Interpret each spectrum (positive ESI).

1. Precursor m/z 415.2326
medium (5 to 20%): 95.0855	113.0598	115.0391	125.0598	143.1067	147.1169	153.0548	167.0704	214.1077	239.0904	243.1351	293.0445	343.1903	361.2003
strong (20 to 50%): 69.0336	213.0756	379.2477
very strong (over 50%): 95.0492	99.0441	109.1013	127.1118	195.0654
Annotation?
Precursor loses 3 H2O to 361.2003. Low-mass fragments fit 153.0548 C8H9O3+, 147.1169 C11H15+, 143.1067 C8H15O2+, 127.1118 C8H15O+, 125.0598 C7H9O2+, 115.0391 C5H7O3+, 113.0598 C6H9O2+, 109.1013 C8H13+, 99.0441 C5H7O2+, 95.0855 C7H11+, 95.0492 C6H7O+, 69.0336 C4H5O+. Retention time: 217 s.

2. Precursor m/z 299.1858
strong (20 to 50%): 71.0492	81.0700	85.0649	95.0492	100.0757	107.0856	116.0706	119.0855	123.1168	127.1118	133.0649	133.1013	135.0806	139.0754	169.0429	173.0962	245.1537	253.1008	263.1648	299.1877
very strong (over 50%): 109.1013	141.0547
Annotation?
Precursor loses 2 H2O to 263.1648, 3 H2O to 245.1537. Low-mass fragments fit 141.0547 C7H9O3+, 135.0806 C9H11O+, 133.1013 C10H13+, 127.1118 C8H15O+, 123.1168 C9H15+, 119.0855 C9H11+, 109.1013 C8H13+, 107.0856 C8H11+, 100.0757 C5H10NO+, 95.0492 C6H7O+, 85.0649 C5H9O+, 81.0700 C6H9+, 71.0492 C4H7O+. Retention time: 217 s.

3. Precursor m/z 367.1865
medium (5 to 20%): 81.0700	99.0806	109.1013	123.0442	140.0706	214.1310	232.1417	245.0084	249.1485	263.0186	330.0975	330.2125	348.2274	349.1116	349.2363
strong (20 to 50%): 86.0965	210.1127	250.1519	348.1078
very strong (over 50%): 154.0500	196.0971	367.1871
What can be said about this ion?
Tentative composition C18H27N2O6+. Retention time: 217 s.
Peak assignments: 367.1871: C18H27N2O6+ (precursor); 249.1485: C15H21O3+; 210.1127: C11H16NO3+; 196.0971: C10H14NO3+; 154.0500: C7H8NO3+; 140.0706: C7H10NO2+; 123.0442: C7H7O2+; 109.1013: C8H13+; 99.0806: C6H11O+; 86.0965: C5H12N+; 81.0700: C6H9+

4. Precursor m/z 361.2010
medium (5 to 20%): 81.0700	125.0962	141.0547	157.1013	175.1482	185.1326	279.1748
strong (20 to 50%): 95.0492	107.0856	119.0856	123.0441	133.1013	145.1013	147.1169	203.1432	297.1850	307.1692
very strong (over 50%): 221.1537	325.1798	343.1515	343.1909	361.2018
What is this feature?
C21H29O5+; most likely C21H28O5 as [M+H]+. No structure assigned. Retention time: 217 s.
Peak assignments: 361.2018: C21H29O5+ (precursor); 343.1909: C21H27O4+ (loss of H2O); 325.1798: C21H25O3+ (loss of 2 H2O); 307.1692: C21H23O2+ (loss of 3 H2O); 297.1850: C20H25O2+ (loss of CH2O2 + H2O); 279.1748: C20H23O+ (loss of CH6O4); 221.1537: C14H21O2+; 203.1432: C14H19O+; 185.1326: C14H17+; 175.1482: C13H19+; 157.1013: C12H13+; 147.1169: C11H15+; 145.1013: C11H13+; 141.0547: C7H9O3+; 133.1013: C10H13+; 125.0962: C8H13O+; 123.0441: C7H7O2+; 119.0856: C9H11+; 107.0856: C8H11+; 95.0492: C6H7O+; 81.0700: C6H9+

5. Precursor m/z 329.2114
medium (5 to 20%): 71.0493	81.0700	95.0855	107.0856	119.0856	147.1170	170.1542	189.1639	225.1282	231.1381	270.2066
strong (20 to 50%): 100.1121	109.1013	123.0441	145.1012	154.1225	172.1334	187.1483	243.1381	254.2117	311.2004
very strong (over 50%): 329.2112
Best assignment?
Precursor loses H2O to 311.2004. Low-mass fragments fit 170.1542 C10H20NO+, 154.1225 C9H16NO+, 147.1170 C11H15+, 145.1012 C11H13+, 123.0441 C7H7O2+, 119.0856 C9H11+, 109.1013 C8H13+, 107.0856 C8H11+, 100.1121 C6H14N+, 95.0855 C7H11+, 81.0700 C6H9+, 71.0493 C4H7O+. Retention time: 217 s.

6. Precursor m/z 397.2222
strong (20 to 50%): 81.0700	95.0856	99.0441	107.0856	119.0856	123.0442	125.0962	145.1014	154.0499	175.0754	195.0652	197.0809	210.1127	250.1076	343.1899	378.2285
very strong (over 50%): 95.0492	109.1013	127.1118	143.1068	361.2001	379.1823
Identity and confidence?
Tentative composition C21H33O7+. Retention time: 218 s.
Peak assignments: 361.2001: C21H29O5+ (loss of 2 H2O); 343.1899: C21H27O4+ (loss of 3 H2O); 197.0809: C10H13O4+; 195.0652: C10H11O4+; 175.0754: C11H11O2+; 145.1014: C11H13+; 143.1068: C8H15O2+; 127.1118: C8H15O+; 125.0962: C8H13O+; 123.0442: C7H7O2+; 119.0856: C9H11+; 109.1013: C8H13+; 107.0856: C8H11+; 99.0441: C5H7O2+; 95.0856: C7H11+; 95.0492: C6H7O+; 81.0700: C6H9+

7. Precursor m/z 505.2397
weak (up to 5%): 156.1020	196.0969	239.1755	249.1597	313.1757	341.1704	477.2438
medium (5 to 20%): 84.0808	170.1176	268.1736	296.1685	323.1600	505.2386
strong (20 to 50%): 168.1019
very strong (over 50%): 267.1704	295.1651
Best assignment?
Tentative formulas, best first: C23H41N2O6S2+, score 0.62. The first would be C23H40N2O6S2 as [M+H]+. Assuming C23H41N2O6S2+: fragments: 323.1600 C16H23N2O5+, 313.1757 C15H25N2O5+, 295.1651 C15H23N2O4+, 267.1704 C14H23N2O3+, 170.1176 C9H16NO2+, 168.1019 C9H14NO2+, 84.0808 C5H10N+. Retention time: 218 s.

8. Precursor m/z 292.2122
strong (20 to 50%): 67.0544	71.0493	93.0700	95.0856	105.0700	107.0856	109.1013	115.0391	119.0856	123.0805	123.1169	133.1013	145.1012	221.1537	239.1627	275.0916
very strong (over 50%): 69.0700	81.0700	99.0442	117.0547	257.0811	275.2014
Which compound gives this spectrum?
The ion is C14H30NO5+. A better scan would help confirm this. Retention time: 219 s.
Peak assignments: 221.1537: C14H21O2+ (loss of H9NO3); 145.1012: C11H13+; 133.1013: C10H13+; 123.1169: C9H15+; 123.0805: C8H11O+; 119.0856: C9H11+; 117.0547: C5H9O3+; 115.0391: C5H7O3+; 109.1013: C8H13+; 107.0856: C8H11+; 105.0700: C8H9+; 99.0442: C5H7O2+; 95.0856: C7H11+; 93.0700: C7H9+; 81.0700: C6H9+; 71.0493: C4H7O+; 69.0700: C5H9+; 67.0544: C5H7+

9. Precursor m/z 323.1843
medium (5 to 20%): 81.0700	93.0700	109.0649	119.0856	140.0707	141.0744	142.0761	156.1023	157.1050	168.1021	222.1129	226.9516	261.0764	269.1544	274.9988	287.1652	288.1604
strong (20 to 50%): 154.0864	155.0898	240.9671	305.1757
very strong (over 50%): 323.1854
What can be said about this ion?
Low-mass fragments fit 156.1023 C8H14NO2+, 119.0856 C9H11+, 109.0649 C7H9O+, 93.0700 C7H9+, 81.0700 C6H9+. Retention time: 219 s.

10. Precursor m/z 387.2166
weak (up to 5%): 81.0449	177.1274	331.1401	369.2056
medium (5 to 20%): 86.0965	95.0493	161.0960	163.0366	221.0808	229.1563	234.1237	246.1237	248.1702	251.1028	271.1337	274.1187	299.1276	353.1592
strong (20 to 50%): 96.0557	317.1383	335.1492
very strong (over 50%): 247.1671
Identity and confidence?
Low-mass fragments fit 96.0557 C4H6N3+, 95.0493 C6H7O+, 86.0965 C5H12N+. Retention time: 220 s.

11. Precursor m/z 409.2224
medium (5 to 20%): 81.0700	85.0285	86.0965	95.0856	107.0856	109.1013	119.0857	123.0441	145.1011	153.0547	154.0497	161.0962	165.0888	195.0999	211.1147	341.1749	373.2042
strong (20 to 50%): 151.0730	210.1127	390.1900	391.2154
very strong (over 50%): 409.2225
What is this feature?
Reads as metal adduct ion. Retention time: 221 s.

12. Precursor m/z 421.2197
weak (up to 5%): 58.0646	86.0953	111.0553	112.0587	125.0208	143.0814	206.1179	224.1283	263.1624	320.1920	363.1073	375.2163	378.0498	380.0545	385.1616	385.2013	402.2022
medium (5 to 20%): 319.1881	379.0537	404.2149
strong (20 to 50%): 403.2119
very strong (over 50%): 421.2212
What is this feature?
C21H34NaO7+; most likely C21H34O7 as [M+Na]+. No structure assigned. Retention time: 221 s.

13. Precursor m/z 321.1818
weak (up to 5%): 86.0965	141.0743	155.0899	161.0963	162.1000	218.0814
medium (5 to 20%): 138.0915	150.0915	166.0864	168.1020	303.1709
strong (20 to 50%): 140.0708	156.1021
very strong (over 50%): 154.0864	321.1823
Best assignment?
Tentative formulas, best first: C17H25N2O4+, score 0.79. The first would be C17H24N2O4 as [M+H]+. Assuming C17H25N2O4+: fragments: 303.1709 C17H23N2O3+, 168.1020 C9H14NO2+, 166.0864 C9H12NO2+, 156.1021 C8H14NO2+, 154.0864 C8H12NO2+, 150.0915 C9H12NO+, 140.0708 C7H10NO2+, 138.0915 C8H12NO+. Precursor loses H2O to 303.1709. Retention time: 221 s.

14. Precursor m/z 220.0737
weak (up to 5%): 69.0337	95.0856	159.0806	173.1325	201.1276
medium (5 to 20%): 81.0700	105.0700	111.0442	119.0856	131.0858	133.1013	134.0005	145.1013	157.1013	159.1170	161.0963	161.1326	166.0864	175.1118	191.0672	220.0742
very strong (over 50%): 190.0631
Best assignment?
Tentative formulas, best first: C8H15NO4P+, score 0.17. Precursor loses CH2O to 190.0631. Low-mass fragments fit 111.0442 C6H7O2+, 105.0700 C8H9+, 81.0700 C6H9+. Retention time: 221 s.

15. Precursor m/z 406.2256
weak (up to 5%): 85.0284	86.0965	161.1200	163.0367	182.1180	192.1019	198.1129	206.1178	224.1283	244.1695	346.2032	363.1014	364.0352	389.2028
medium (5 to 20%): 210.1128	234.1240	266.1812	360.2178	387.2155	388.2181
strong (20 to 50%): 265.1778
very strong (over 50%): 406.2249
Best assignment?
Low-mass fragments fit 86.0965 C5H12N+, 85.0284 C4H5O2+. Retention time: 222 s.

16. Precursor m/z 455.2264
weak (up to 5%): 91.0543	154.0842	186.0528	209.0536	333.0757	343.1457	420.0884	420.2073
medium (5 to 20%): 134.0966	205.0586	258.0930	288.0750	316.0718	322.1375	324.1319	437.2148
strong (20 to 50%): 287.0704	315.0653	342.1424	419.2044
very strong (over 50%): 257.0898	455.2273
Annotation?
Tentative formulas, best first: C22H32N4NaO5+, score 0.11. Precursor loses H2O to 437.2148, 2 H2O to 419.2044. Low-mass fragments fit 134.0966 C9H12N+. Retention time: 222 s.

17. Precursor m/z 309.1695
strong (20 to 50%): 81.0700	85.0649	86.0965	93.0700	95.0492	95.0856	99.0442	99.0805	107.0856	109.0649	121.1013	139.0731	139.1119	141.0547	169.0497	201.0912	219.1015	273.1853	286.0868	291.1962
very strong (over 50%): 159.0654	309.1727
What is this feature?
Low-mass fragments fit 169.0497 C8H9O4+, 159.0654 C7H11O4+, 141.0547 C7H9O3+, 139.1119 C9H15O+, 109.0649 C7H9O+, 107.0856 C8H11+, 99.0805 C6H11O+, 99.0442 C5H7O2+, 95.0856 C7H11+, 95.0492 C6H7O+, 93.0700 C7H9+, 86.0965 C5H12N+, 85.0649 C5H9O+, 81.0700 C6H9+. Retention time: 223 s.

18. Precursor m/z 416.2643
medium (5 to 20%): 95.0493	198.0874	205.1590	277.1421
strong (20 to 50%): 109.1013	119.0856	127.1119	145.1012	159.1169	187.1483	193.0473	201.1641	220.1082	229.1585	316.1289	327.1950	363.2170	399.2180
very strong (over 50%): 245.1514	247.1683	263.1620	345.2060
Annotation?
Tentative composition C21H38NO7+. This ion alone may not settle the call. Retention time: 224 s.
Peak assignments: 363.2170: C21H31O5+ (loss of 2 H2O + NH3); 345.2060: C21H29O4+ (loss of H9NO3); 327.1950: C21H27O3+ (loss of H11NO4); 205.1590: C14H21O+; 201.1641: C15H21+; 187.1483: C14H19+; 159.1169: C12H15+; 145.1012: C11H13+; 127.1119: C8H15O+; 119.0856: C9H11+; 109.1013: C8H13+; 95.0493: C6H7O+

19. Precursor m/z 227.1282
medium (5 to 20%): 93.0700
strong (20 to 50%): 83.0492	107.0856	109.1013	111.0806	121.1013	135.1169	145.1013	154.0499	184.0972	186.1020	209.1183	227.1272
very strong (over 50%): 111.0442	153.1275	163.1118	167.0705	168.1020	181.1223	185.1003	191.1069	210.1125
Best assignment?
Tentative composition C12H19O4+. Retention time: 224 s.
Peak assignments: 227.1272: C12H19O4+ (precursor); 209.1183: C12H17O3+ (loss of H2O); 191.1069: C12H15O2+ (loss of 2 H2O); 181.1223: C11H17O2+ (loss of CH2O2); 167.0705: C9H11O3+ (loss of C3H8O); 163.1118: C11H15O+ (loss of CH2O2 + H2O); 153.1275: C10H17O+ (loss of C2H2O3); 145.1013: C11H13+ (loss of CH6O4); 135.1169: C10H15+ (loss of C2H4O4); 111.0806: C7H11O+; 111.0442: C6H7O2+; 109.1013: C8H13+; 107.0856: C8H11+; 93.0700: C7H9+; 83.0492: C5H7O+
Chance of each structure for C12H20O5 [M+H-H2O]+: 4-Oxododecanedioic acid, O=C(O)CCCCCCCC(=O)CCC(=O)O (0.15); something else (0.85)

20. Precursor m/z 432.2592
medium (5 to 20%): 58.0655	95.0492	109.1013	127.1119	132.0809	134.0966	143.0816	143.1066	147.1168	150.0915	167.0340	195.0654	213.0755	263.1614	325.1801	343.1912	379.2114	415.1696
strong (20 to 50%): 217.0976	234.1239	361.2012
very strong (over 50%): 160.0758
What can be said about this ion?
Tentative composition C21H38NO8+. Retention time: 224 s.
Peak assignments: 379.2114: C21H31O6+ (loss of 2 H2O + NH3); 361.2012: C21H29O5+ (loss of H9NO3); 343.1912: C21H27O4+ (loss of H11NO4); 213.0755: C10H13O5+; 195.0654: C10H11O4+; 167.0340: C8H7O4+; 160.0758: C10H10NO+; 150.0915: C9H12NO+; 147.1168: C11H15+; 143.1066: C8H15O2+; 127.1119: C8H15O+; 109.1013: C8H13+; 95.0492: C6H7O+

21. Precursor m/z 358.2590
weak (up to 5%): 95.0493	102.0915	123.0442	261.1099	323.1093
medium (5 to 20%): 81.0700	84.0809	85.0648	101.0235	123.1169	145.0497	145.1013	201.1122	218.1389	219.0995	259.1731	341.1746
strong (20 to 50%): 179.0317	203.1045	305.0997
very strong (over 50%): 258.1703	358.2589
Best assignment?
Tentative composition C19H36NO5+. Retention time: 224 s.
Peak assignments: 358.2589: C19H36NO5+ (precursor); 258.1703: C13H24NO4+; 218.1389: C10H20NO4+; 201.1122: C10H17O4+; 145.1013: C11H13+; 145.0497: C6H9O4+; 123.1169: C9H15+; 123.0442: C7H7O2+; 102.0915: C5H12NO+; 101.0235: C4H5O3+; 95.0493: C6H7O+; 85.0648: C5H9O+; 84.0809: C5H10N+; 81.0700: C6H9+
Chance of each structure for C19H35NO5 [M+H]+: CCC(CC)(C(=O)OC)C(=O)OCCN1C(C)(C)CC(O)CC1(C)C (0.11); CCCCOC(=O)CCC(=O)OCCN1C(C)(C)CC(O)CC1(C)C (in silico) (0.08); something else (0.81)

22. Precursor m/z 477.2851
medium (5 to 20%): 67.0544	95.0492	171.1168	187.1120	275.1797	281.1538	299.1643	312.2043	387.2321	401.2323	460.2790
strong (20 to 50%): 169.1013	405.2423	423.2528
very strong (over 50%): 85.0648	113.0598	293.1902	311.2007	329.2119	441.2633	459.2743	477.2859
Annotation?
C27H41O7+; most likely C27H40O7 as [M+H]+. No structure assigned. Retention time: 225 s.
Peak assignments: 477.2859: C27H41O7+ (precursor); 459.2743: C27H39O6+ (loss of H2O); 441.2633: C27H37O5+ (loss of 2 H2O); 423.2528: C27H35O4+ (loss of 3 H2O); 405.2423: C27H33O3+ (loss of H8O4); 401.2323: C24H33O5+ (loss of C3H8O2); 387.2321: C27H31O2+ (loss of H10O5); 329.2119: C21H29O3+; 311.2007: C21H27O2+; 299.1643: C19H23O3+; 187.1120: C13H15O+; 171.1168: C13H15+; 169.1013: C13H13+; 113.0598: C6H9O2+; 95.0492: C6H7O+; 85.0648: C5H9O+; 67.0544: C5H7+

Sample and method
Organism: Alternaria
MS platform: Q Exactive
Study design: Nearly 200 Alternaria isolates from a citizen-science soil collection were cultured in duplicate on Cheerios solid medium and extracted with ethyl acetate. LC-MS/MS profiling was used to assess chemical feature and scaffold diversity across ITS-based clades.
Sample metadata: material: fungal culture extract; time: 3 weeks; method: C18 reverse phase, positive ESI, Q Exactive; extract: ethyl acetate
Title: Chemical and Genetic Fungal Diversity
